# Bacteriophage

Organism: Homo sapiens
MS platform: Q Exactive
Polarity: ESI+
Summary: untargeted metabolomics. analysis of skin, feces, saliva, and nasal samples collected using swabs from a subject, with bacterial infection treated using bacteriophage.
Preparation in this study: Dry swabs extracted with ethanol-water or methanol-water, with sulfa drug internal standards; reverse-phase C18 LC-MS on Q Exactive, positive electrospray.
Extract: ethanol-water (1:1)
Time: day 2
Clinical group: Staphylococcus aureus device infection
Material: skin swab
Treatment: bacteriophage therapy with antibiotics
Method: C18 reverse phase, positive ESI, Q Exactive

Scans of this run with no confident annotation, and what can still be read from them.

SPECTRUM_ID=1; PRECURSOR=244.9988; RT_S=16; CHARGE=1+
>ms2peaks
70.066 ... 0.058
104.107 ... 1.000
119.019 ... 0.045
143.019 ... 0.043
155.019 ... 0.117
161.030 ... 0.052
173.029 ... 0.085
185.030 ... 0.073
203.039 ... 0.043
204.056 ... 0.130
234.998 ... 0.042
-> Unknown.

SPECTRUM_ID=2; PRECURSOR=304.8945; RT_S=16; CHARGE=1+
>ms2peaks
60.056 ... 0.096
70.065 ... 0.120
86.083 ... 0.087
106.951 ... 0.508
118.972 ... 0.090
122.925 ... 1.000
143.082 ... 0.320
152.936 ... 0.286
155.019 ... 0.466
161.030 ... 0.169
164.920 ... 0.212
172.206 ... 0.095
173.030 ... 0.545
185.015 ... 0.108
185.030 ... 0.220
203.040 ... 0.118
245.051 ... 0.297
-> Likely inorganic or metal-containing ion. This scan alone may not settle the call. Estimated probability 0.76.

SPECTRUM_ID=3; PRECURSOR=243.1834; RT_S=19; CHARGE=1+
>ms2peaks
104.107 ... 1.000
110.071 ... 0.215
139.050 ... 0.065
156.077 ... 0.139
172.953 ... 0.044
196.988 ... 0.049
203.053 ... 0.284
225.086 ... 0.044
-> Small ions: 156.077 C6H10N3O2+, 110.071 C5H8N3+, 104.107 C5H14NO+.

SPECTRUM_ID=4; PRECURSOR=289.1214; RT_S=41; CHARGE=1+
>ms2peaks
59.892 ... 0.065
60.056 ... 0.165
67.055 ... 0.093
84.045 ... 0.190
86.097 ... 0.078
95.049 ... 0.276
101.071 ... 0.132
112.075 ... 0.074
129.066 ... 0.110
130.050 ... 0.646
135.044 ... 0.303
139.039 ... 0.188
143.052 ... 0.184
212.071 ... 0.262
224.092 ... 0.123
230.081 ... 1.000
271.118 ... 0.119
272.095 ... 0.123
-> Neutral losses: NH3 to 272.095. Small ions: 139.039 C7H7O3+, 130.050 C5H8NO3+, 129.066 C5H9N2O2+, 101.071 C4H9N2O+, 95.049 C6H7O+, 86.097 C5H12N+, 84.045 C4H6NO+, 67.055 C5H7+.

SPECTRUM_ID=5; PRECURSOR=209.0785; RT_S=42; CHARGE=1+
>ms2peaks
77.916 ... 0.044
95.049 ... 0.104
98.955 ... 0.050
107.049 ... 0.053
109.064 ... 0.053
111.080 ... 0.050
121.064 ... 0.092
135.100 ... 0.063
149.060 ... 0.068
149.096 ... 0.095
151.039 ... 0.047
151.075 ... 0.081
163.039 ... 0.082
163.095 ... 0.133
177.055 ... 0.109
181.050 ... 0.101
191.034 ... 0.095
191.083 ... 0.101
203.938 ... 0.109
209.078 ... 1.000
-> Ion formula probably C9H14NaO4+. This scan alone may not settle the call.

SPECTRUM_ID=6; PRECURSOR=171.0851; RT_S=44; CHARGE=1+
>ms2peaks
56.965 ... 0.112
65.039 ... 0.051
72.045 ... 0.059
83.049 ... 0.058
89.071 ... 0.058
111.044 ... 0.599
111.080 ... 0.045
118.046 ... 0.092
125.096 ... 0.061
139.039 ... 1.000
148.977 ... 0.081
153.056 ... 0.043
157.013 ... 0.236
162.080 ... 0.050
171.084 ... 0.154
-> Small ions: 125.096 C8H13O+, 89.071 C3H9N2O+, 83.049 C5H7O+, 72.045 C3H6NO+, 65.039 C5H5+.

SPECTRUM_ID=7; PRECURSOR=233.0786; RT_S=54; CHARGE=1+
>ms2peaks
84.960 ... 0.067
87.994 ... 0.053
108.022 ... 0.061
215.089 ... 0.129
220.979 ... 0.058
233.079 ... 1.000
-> Likely inorganic or metal-containing ion. This scan alone may not settle the call. Estimated probability 0.78.

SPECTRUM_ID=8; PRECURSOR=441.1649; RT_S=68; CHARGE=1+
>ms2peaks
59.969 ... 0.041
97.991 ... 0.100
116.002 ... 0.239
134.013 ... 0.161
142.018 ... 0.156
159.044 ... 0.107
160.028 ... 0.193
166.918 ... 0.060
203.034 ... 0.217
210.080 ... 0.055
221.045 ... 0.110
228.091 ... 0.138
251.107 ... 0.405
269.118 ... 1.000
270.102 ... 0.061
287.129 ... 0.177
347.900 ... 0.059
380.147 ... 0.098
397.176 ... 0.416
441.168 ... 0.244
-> Probably not a sample metabolite as such: calcium adduct ion, CaC16H33O11+. Estimated probability 0.67.

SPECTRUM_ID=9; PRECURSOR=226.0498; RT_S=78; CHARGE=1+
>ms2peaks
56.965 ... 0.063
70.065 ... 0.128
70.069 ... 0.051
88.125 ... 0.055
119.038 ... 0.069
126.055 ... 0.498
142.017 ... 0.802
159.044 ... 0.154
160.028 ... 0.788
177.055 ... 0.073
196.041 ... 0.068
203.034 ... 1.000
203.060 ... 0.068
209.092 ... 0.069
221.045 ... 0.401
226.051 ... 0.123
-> Probably not a sample metabolite as such: calcium adduct ion, CaC7H12N3O3+. Estimated probability 0.60.

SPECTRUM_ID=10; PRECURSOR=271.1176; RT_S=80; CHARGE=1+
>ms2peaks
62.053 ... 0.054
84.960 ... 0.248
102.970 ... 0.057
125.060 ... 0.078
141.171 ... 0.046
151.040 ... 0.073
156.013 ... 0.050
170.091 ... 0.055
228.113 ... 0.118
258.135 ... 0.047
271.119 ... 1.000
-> Neutral losses: HNCO to 228.113, C6H10O4 to 125.060. Small ions: 125.060 C7H9O2+.

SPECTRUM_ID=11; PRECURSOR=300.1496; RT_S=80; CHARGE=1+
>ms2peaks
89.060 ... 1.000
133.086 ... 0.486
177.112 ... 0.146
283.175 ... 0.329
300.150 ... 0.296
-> Small ions: 89.060 C4H9O2+.

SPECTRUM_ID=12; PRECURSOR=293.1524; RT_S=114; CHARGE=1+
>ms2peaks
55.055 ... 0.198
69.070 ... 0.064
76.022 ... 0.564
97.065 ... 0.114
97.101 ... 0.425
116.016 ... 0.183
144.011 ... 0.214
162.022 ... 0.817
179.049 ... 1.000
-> Candidate ion formulas, none certain: C12H25N2O4S+ 0.75. If right, neutral C12H24N2O4S, [M+H]+. Under C12H25N2O4S+: fragments: 179.049 C5H11N2O3S+, 162.022 C5H8NO3S+, 144.011 C5H6NO2S+, 116.016 C4H6NOS+, 97.101 C7H13+, 97.065 C6H9O+, 76.022 C2H6NS+, 69.070 C5H9+, 55.055 C4H7+.

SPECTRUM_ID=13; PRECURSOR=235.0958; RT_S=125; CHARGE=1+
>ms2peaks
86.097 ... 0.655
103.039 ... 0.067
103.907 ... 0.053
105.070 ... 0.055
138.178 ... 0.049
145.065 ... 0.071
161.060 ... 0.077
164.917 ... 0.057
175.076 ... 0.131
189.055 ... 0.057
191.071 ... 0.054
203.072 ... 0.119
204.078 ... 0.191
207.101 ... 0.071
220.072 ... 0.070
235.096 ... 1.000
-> Neutral losses: CO to 207.101, C2H4O2 to 175.076. Small ions: 105.070 C8H9+, 103.039 C4H7O3+, 86.097 C5H12N+.

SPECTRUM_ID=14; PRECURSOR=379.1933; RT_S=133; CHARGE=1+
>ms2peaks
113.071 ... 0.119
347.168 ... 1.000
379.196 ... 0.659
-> Neutral losses: CH4O to 347.168. Small ions: 113.071 C5H9N2O+.

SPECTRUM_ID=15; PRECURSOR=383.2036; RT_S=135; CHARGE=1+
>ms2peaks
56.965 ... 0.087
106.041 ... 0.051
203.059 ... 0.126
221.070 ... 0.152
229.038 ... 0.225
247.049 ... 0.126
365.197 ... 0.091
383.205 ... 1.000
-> Ion formula probably C18H32NaO7+. This scan alone may not settle the call.

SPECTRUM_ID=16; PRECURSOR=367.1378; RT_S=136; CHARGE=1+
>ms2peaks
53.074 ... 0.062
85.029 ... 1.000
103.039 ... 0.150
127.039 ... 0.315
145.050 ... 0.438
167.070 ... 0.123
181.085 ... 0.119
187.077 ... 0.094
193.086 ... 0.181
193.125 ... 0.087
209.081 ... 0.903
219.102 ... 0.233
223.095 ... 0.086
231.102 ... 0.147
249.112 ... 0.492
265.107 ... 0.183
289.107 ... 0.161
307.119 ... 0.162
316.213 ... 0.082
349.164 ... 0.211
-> Candidate ion formulas, none certain: C18H23O8+ 0.30. Small ions: 145.050 C6H9O4+, 127.039 C6H7O3+, 103.039 C4H7O3+, 85.029 C4H5O2+.
